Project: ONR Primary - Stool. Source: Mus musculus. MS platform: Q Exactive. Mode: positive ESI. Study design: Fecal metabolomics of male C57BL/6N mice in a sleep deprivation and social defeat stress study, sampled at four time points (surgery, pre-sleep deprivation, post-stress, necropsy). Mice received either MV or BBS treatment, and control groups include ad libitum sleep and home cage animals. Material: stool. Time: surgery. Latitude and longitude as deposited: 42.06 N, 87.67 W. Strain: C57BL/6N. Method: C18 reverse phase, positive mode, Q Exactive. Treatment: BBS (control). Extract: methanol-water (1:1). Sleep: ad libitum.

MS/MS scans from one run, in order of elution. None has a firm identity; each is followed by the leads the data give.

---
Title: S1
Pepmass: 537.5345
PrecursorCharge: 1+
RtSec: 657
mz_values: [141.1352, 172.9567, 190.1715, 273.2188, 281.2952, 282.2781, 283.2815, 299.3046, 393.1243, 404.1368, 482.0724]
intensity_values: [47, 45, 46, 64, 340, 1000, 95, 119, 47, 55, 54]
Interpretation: Tentatively N-[2-(hexadecanoylamino)ethyl]hexadecanamide, CCCCCCCCCCCCCCCC(=O)NCCNC(=O)CCCCCCCCCCCCCCC or a related isomer (C34H68N2O2, [M+H]+). Class: Fatty Acyls.
Assigned peaks: 299.3046 = C18H39N2O+; 282.2781 = C18H36NO+; 281.2952 = C18H37N2+
Ranked candidates for C34H68N2O2 [M+H]+: N-[2-(hexadecanoylamino)ethyl]hexadecanamide, CCCCCCCCCCCCCCCC(=O)NCCNC(=O)CCCCCCCCCCCCCCC, p=0.66; not listed, p=0.34

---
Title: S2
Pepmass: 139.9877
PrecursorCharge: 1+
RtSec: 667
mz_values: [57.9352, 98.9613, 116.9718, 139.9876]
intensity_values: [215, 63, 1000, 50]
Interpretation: Likely inorganic or metal-containing ion.

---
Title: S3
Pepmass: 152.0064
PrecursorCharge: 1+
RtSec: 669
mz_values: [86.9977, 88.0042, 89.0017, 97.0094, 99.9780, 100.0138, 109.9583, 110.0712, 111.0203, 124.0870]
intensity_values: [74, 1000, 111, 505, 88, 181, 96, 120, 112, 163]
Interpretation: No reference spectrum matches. No formula scored well.
